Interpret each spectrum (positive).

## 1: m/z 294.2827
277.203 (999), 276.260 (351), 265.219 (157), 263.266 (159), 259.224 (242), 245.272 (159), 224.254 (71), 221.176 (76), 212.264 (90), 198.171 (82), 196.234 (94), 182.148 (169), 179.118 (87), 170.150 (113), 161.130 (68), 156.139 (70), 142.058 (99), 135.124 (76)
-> Tentative composition C19H36NO+. A better scan would help confirm this. Much of the strong signal is not assigned to this ion. RT = 29.6 min

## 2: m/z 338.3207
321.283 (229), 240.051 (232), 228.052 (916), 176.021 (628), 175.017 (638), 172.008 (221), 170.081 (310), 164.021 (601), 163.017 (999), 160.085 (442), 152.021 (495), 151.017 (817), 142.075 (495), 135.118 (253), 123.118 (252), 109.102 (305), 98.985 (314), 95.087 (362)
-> Unassigned. RT = 29.6 min

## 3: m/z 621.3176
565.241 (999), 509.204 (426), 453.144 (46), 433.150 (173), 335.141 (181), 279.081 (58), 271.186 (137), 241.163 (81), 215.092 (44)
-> Ion formula C33H51O7P2+; adduct and structure open. A better scan would help confirm this. Much of the strong signal is not assigned to this ion. RT = 29.7 min

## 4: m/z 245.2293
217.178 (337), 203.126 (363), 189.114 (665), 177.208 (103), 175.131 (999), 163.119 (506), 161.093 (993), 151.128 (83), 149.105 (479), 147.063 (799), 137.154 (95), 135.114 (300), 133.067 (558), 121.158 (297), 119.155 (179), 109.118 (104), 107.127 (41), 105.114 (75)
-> Tentative composition C18H29+. A better scan would help confirm this. Much of the strong signal is not assigned to this ion. RT = 29.7 min

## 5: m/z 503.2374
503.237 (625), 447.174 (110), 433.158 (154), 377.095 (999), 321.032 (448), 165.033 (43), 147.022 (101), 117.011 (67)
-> Precursor loses C4H8 to 447.174. Tentative formulas, best first: C31H36O4P+ (100% of fragment height); C24H41O7P2+ (100% of fragment height). The first would be C31H35O4P as [M+H]+. Assuming C31H36O4P+: assigned ions: 447.174 C27H28O4P+, 433.158 C26H26O4P+, 377.095 C22H18O4P+, 321.032 C18H10O4P+, 165.033 C5H10O4P+, 147.022 C5H8O3P+. RT = 29.8 min

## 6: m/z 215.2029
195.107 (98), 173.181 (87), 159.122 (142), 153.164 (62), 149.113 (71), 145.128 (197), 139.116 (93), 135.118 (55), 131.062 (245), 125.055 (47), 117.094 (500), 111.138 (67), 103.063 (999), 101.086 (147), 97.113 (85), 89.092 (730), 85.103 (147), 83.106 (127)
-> Ion formula C13H27O2+; adduct and structure open. A better scan would help confirm this. Much of the strong signal is not assigned to this ion. RT = 29.9 min

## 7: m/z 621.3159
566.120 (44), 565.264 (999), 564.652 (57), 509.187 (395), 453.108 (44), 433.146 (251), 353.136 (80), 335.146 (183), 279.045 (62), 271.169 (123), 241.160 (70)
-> Ion formula C33H51O7P2+; adduct and structure open. A better scan would help confirm this. RT = 30.7 min

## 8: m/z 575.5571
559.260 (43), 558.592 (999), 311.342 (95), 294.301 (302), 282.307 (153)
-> Ion formula C37H71N2O2+; adduct and structure open. A better scan would help confirm this. Much of the strong signal is not assigned to this ion. RT = 31.6 min

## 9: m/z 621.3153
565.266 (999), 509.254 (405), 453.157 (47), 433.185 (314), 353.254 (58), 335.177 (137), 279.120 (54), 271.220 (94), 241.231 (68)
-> Ion formula C33H51O7P2+; adduct and structure open. A better scan would help confirm this. RT = 31.8 min

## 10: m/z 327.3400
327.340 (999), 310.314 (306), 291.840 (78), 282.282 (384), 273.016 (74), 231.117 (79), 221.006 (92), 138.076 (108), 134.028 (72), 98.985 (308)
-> Tentative composition C20H43N2O+. RT = 32.1 min

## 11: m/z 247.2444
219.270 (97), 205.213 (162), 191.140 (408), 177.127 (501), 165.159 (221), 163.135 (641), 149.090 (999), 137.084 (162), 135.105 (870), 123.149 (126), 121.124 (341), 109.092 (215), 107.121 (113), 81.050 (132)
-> Ion formula C18H31+; adduct and structure open. A better scan would help confirm this. Much of the strong signal is not assigned to this ion. RT = 32.7 min

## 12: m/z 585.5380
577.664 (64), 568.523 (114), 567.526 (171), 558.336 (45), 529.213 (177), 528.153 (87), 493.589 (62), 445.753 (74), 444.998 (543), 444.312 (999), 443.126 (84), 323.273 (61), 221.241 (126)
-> Tentative composition C36H70N2NaO2+. This ion alone may not settle the call. Much of the strong signal is not assigned to this ion. RT = 32.7 min

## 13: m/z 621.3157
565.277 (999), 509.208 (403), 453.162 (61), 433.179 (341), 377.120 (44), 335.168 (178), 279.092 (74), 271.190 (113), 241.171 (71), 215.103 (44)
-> Ion formula C33H51O7P2+; adduct and structure open. A better scan would help confirm this. Much of the strong signal is not assigned to this ion. RT = 32.8 min

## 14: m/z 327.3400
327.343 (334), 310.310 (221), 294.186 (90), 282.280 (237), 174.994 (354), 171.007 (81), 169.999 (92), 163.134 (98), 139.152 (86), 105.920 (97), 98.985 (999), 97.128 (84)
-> Precursor loses C2H7N to 282.280. RT = 33.1 min

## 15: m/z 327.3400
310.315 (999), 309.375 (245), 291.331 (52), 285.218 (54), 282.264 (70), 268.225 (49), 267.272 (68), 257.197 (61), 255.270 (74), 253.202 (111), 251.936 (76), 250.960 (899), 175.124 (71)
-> Tentative composition C20H43N2O+. Much of the strong signal is not assigned to this ion. RT = 33.2 min

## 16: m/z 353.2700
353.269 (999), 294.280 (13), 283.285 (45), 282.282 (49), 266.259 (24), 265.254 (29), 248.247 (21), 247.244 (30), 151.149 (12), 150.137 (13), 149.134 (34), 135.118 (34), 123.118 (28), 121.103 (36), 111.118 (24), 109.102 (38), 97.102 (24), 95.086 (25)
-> Low-mass fragments fit 111.118 C8H15+, 97.102 C7H13+. RT = 33.4 min

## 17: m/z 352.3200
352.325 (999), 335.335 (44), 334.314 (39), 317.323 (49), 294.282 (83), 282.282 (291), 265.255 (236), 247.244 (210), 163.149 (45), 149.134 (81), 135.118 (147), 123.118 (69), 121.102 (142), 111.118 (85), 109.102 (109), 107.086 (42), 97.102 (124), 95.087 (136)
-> Likely formula C22H41NO2 ([M+H]+, ion C22H42NO2+). Estimated probability 0.72. RT = 33.5 min.
Peak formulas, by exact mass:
95.087 C7H11+
97.102 C7H13+
107.086 C8H11+
109.102 C8H13+
111.118 C8H15+
121.102 C9H13+
123.118 C9H15+
135.118 C10H15+
149.134 C11H17+
163.149 C12H19+
247.244 C18H31+
265.255 C18H33O+
282.282 C18H36NO+
294.282 C19H36NO+
334.314 C22H40NO+
352.325 precursor

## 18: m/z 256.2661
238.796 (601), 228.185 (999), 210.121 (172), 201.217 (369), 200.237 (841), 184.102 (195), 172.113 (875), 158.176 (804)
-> Tentative composition C16H34NO+. A better scan would help confirm this. RT = 33.5 min

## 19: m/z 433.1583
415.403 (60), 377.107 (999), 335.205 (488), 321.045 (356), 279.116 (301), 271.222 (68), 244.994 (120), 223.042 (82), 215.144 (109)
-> Tentative formulas, best first: C22H27Cl2N4O+ (86% of fragment height). RT = 33.8 min

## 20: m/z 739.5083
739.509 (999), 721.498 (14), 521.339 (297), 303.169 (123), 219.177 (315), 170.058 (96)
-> Tentative formulas, best first: C40H72N2O8P+ (100% of fragment height). RT = 34.0 min

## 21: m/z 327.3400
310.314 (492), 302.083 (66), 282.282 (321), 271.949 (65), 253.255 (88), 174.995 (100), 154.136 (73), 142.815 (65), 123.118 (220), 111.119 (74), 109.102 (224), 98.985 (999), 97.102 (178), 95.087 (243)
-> Likely formula C20H42N2O ([M+H]+, ion C20H43N2O+). A better scan would help confirm this. Estimated probability 0.85. RT = 34.2 min.
Peak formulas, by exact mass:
95.087 C7H11+
97.102 C7H13+
109.102 C8H13+
111.119 C8H15+
123.118 C9H15+
253.255 C17H33O+
282.282 C18H36NO+
310.314 C20H40NO+
Ranked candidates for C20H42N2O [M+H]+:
N-(2-aminoethyl)octadecanamide, CCCCCCCCCCCCCCCCCC(=O)NCCN: 0.14
CCCCCCCCCCCCCCCCC(=O)NCCCN (in silico): 0.04
other: 0.82

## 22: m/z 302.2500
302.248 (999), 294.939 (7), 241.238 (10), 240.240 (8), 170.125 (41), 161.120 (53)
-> Tentative composition C18H33NNaO+. This ion alone may not settle the call. RT = 34.3 min

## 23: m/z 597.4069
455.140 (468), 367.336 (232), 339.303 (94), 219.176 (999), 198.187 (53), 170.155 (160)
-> [M+NH4]+ of C34H49N3O5; best candidate, uncertain: Cn1c(=O)n(Cc2cc(C(C)(C)C)c(O)c(C(C)(C)C)c2)c(=O)n(Cc2cc(C(C)(C)C)c(O)c(C(C)(C)C)c2)c1=O. This ion alone may not settle the call. Estimated probability 0.65. RT = 34.6 min.
Peak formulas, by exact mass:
170.155 C10H20NO+
198.187 C12H24NO+
219.176 C15H23O+
339.303 C20H39N2O2+

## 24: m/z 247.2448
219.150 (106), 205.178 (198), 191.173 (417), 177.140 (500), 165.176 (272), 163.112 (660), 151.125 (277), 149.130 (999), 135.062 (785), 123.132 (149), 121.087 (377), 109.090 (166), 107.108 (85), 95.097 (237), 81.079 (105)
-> Ion formula C18H31+; adduct and structure open. A better scan would help confirm this. Much of the strong signal is not assigned to this ion. RT = 34.8 min

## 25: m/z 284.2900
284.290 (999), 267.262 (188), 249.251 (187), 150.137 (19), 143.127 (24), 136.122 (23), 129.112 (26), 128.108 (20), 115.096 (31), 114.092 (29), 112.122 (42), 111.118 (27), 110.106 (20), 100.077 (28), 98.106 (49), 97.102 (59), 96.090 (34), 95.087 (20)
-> Precursor loses H2O + NH3 to 249.251. RT = 34.8 min

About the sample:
Sample origin: Mus musculus
Mass spectrometer: LTQ Orbitrap Velos
Study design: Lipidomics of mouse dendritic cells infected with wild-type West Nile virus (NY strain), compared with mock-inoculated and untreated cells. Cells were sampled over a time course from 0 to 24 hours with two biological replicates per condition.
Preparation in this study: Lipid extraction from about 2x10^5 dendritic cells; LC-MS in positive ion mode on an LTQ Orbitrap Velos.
This injection: material: dendritic cells; treatment: West Nile virus wild type (WNV-NY); method: lipidomics, positive mode, LTQ Orbitrap Velos; time: 4 h
Data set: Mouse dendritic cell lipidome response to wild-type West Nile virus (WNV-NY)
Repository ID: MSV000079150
